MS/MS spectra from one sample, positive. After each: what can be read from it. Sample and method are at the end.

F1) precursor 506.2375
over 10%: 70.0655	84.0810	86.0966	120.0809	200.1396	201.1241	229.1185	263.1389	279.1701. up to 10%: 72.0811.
By mass alone: 86.0966 C5H12N+, 84.0810 C5H10N+, 72.0811 C4H10N+, 70.0655 C4H8N+. Retention time: 2.9 min.

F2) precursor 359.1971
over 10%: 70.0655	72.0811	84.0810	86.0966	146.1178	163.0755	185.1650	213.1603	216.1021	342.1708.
Tentative formulas, best first: C20H27N2O4+ (score 0.78, explains 89%); C15H32N2NaO4S+ (score 0.12, explains 85%). If C20H27N2O4+: main product ions: 342.1708 C20H24NO4+, 216.1021 C13H14NO2+, 213.1603 C11H21N2O2+, 185.1650 C10H21N2O+, 163.0755 C10H11O2+, 146.1178 C7H16NO2+, 86.0966 C5H12N+, 84.0810 C5H10N+, 72.0811 C4H10N+, 70.0655 C4H8N+. Mass differences fit NH3 to 342.1708. Retention time: 3.0 min.

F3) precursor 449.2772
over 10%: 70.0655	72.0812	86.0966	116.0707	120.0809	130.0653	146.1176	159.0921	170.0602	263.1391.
C23H37N4O5+; most likely C23H36N4O5 as [M+H]+. No structure assigned. Retention time: 3.0 min.
Annotated peaks: 70.0655: C4H8N+; 72.0812: C4H10N+; 86.0966: C5H12N+; 116.0707: C5H10NO2+; 130.0653: C9H8N+; 146.1176: C7H16NO2+; 159.0921: C10H11N2+; 170.0602: C11H8NO+; 263.1391: C14H19N2O3+

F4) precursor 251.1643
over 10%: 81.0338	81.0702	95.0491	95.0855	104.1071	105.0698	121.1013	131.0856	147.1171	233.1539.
Mass differences fit H2O to 233.1539. By mass alone: 147.1171 C11H15+, 131.0856 C10H11+, 121.1013 C9H13+, 105.0698 C8H9+, 104.1071 C5H14NO+, 95.0855 C7H11+, 95.0491 C6H7O+, 81.0702 C6H9+, 81.0338 C5H5O+. Retention time: 3.0 min.

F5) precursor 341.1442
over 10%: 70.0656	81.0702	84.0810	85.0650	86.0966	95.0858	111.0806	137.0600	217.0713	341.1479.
By mass alone: 111.0806 C7H11O+, 95.0858 C7H11+, 86.0966 C5H12N+, 85.0650 C5H9O+, 84.0810 C5H10N+, 81.0702 C6H9+, 70.0656 C4H8N+. Retention time: 3.1 min.

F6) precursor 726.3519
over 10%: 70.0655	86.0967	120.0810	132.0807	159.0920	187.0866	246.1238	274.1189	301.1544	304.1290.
By mass alone: 159.0920 C10H11N2+, 132.0807 C9H10N+, 86.0967 C5H12N+, 70.0655 C4H8N+. Retention time: 3.1 min.

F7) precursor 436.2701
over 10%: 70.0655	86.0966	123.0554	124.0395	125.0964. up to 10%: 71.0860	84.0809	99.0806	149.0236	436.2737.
Tentative formulas, best first: C24H38NO6+ (score 0.63, explains 92%). If C24H38NO6+: fragments: 149.0236 C8H5O3+, 125.0964 C8H13O+, 99.0806 C6H11O+, 71.0860 C5H11+. Retention time: 3.4 min.

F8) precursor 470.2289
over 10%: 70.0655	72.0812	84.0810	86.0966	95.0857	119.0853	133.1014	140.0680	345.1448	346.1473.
By mass alone: 133.1014 C10H13+, 119.0853 C9H11+, 95.0857 C7H11+, 86.0966 C5H12N+, 84.0810 C5H10N+, 72.0812 C4H10N+, 70.0655 C4H8N+. Retention time: 3.5 min.

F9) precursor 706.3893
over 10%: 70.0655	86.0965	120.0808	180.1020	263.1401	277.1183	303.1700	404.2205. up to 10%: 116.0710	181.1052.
By mass alone: 116.0710 C5H10NO2+, 86.0965 C5H12N+, 70.0655 C4H8N+. Retention time: 3.5 min.

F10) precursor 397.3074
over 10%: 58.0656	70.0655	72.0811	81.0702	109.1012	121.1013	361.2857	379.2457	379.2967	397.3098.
C22H41N2O4+; most likely C22H40N2O4 as [M+H]+. No structure assigned. Retention time: 3.7 min.
Annotated peaks: 58.0656: C3H8N+; 70.0655: C4H8N+; 72.0811: C4H10N+; 81.0702: C6H9+; 109.1012: C8H13+; 121.1013: C9H13+; 361.2857: C22H37N2O2+ (loss of 2 H2O); 379.2967: C22H39N2O3+ (loss of H2O); 397.3098: C22H41N2O4+ (precursor)

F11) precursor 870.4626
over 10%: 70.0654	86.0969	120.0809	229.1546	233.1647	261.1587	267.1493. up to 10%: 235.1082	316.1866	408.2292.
By mass alone: 86.0969 C5H12N+, 70.0654 C4H8N+. Retention time: 3.8 min.

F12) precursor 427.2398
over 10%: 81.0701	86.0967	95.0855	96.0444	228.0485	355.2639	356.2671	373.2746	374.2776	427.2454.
By mass alone: 96.0444 C5H6NO+, 95.0855 C7H11+, 86.0967 C5H12N+, 81.0701 C6H9+. Retention time: 3.8 min.

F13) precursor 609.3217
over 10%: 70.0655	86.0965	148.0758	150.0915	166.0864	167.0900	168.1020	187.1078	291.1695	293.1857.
By mass alone: 150.0915 C9H12NO+, 86.0965 C5H12N+, 70.0655 C4H8N+. Retention time: 3.9 min.

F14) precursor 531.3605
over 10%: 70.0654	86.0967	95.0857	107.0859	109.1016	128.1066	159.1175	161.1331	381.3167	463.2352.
By mass alone: 161.1331 C12H17+, 159.1175 C12H15+, 109.1016 C8H13+, 107.0859 C8H11+, 95.0857 C7H11+, 86.0967 C5H12N+, 70.0654 C4H8N+. Retention time: 4.2 min.

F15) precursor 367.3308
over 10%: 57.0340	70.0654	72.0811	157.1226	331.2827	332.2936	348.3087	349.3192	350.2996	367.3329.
C22H43N2O2+; most likely C22H42N2O2 as [M+H]+. No structure assigned. Retention time: 4.2 min.
Annotated peaks: 57.0340: C3H5O+; 70.0654: C4H8N+; 72.0811: C4H10N+; 157.1226: C9H17O2+; 332.2936: C22H38NO+ (loss of H2O + NH3); 367.3329: C22H43N2O2+ (precursor)

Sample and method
Sample origin: Mus musculus
Acquired on: QExactive
This injection: time: 1 week; material: feces; strain: DBA/2J
Dataset: Mouse Paroxetine administration
